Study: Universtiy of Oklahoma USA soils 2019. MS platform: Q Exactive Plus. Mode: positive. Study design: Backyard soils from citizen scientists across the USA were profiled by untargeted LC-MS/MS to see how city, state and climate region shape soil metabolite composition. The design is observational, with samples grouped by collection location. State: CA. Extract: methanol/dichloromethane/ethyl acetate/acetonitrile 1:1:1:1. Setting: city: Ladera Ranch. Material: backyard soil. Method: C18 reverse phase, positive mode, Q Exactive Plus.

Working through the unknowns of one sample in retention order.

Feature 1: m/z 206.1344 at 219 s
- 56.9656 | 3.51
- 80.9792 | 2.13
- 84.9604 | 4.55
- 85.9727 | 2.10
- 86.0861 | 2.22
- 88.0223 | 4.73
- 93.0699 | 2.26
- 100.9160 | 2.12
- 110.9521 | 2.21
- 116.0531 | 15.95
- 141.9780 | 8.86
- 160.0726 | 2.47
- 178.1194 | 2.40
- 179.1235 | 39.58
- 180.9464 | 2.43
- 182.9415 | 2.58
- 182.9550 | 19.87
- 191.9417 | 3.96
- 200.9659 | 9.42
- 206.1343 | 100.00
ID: Precursor loses HCN to 179.1235.

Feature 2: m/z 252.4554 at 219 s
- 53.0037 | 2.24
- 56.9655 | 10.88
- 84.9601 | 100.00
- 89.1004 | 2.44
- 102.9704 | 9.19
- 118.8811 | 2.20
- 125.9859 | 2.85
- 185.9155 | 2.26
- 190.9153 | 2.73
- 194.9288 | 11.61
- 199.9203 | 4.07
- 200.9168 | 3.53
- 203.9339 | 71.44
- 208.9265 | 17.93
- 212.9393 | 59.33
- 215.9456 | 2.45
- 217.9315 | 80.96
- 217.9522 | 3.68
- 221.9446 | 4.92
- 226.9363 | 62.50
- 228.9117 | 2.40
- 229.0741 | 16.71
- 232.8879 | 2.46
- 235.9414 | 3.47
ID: Reads as inorganic or metal-containing ion.

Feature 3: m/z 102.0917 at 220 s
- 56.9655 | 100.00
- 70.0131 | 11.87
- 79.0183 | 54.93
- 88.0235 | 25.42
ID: Tentative composition C5H12NO+. Another ion of the same compound would help confirm this. Some main peaks are unassigned, so the spectrum may be mixed.

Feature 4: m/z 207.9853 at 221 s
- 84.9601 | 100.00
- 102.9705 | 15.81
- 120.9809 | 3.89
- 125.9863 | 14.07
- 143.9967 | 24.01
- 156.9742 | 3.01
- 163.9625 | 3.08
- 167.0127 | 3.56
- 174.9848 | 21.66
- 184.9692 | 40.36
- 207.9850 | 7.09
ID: Reads as inorganic or metal-containing ion.

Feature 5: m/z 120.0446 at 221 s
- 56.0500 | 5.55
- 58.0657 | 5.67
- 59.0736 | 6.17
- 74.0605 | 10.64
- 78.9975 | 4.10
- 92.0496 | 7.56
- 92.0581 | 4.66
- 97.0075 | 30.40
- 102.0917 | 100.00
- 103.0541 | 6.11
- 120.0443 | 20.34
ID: Tentative composition C7H6NO+. The call may need more than this one scan.

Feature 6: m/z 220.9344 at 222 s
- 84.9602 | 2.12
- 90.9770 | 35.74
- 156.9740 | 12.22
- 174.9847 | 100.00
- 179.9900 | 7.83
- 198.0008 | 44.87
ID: Reads as inorganic or metal-containing ion.

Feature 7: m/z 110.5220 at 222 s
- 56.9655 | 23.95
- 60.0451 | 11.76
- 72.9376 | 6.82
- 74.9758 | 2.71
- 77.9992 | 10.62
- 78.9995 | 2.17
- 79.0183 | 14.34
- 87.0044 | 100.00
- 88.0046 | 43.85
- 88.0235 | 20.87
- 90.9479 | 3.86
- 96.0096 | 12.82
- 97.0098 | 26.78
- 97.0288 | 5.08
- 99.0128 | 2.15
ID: Unknown.

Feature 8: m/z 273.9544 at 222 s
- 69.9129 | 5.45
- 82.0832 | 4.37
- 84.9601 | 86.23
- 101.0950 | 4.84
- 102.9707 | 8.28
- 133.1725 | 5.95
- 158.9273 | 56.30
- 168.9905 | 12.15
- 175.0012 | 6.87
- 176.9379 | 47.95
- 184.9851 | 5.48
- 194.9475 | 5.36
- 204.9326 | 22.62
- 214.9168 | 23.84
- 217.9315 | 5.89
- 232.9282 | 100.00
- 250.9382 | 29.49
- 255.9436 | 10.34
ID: Reads as inorganic or metal-containing ion.

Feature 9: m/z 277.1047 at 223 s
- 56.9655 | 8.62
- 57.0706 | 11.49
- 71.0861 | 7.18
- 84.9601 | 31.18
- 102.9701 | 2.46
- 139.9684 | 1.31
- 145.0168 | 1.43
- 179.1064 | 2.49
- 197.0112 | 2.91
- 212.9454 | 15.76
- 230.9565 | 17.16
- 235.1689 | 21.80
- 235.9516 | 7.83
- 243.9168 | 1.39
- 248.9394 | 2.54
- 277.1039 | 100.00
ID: Small ions: 71.0861 C5H11+, 57.0706 C4H9+.

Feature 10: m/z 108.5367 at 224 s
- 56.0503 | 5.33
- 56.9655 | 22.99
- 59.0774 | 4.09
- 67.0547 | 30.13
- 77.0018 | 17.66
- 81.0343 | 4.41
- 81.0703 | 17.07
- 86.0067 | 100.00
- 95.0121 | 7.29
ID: Not annotated.

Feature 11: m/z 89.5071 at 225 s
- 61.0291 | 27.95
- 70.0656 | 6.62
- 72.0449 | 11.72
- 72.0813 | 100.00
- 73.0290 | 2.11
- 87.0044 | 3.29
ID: Not annotated.

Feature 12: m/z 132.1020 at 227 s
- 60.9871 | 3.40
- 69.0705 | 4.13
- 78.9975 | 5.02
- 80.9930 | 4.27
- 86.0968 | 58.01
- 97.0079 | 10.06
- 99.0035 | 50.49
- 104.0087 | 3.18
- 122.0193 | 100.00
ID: The ion is C6H14NO2+. Some main peaks are unassigned, so the spectrum may be mixed.

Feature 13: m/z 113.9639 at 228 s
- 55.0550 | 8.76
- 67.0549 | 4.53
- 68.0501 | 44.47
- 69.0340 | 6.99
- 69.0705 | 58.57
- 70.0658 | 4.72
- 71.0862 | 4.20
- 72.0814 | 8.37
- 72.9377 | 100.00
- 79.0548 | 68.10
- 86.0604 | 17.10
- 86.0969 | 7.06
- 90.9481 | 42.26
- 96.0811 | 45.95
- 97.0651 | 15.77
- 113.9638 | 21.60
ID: Reads as iron adduct ion (FeC2H4NO+).

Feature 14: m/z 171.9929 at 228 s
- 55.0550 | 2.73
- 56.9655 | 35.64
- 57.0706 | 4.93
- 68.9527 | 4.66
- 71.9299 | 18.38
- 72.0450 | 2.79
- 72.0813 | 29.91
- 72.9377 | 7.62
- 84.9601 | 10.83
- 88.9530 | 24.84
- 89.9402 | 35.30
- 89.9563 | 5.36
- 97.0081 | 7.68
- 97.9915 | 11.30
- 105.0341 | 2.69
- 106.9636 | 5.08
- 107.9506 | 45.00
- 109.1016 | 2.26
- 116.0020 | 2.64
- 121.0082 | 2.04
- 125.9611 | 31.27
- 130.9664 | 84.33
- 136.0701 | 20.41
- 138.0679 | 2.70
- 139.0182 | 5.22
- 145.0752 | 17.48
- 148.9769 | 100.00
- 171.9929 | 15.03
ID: Reads as iron adduct ion (FeC4H8N2O2+).

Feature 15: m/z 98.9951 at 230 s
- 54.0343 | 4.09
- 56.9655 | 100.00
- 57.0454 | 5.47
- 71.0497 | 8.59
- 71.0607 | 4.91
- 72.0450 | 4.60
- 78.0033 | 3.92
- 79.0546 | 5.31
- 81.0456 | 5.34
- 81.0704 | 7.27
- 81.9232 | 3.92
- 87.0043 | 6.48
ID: No confident match or formula.

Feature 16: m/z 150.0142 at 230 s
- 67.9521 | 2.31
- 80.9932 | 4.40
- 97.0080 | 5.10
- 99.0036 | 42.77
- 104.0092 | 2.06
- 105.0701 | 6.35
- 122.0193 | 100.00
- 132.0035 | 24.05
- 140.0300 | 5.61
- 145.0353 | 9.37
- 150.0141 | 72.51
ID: Precursor loses H2O to 132.0035, CO to 122.0193.

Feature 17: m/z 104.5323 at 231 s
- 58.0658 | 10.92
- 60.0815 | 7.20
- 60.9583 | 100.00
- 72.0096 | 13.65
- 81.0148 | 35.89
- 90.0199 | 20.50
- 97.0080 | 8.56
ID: Unknown.

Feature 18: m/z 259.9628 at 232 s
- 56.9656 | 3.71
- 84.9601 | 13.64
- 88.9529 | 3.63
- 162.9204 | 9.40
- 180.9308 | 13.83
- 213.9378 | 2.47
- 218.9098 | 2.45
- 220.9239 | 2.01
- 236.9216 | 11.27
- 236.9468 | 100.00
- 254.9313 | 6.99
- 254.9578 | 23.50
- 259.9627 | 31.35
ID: Reads as inorganic or metal-containing ion.

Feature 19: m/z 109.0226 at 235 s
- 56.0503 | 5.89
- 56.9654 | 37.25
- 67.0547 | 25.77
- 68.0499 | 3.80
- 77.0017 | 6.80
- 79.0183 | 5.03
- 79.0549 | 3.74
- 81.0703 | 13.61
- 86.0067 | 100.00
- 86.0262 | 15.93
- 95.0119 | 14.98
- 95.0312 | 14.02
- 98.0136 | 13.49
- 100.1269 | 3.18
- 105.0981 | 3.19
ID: Unknown.
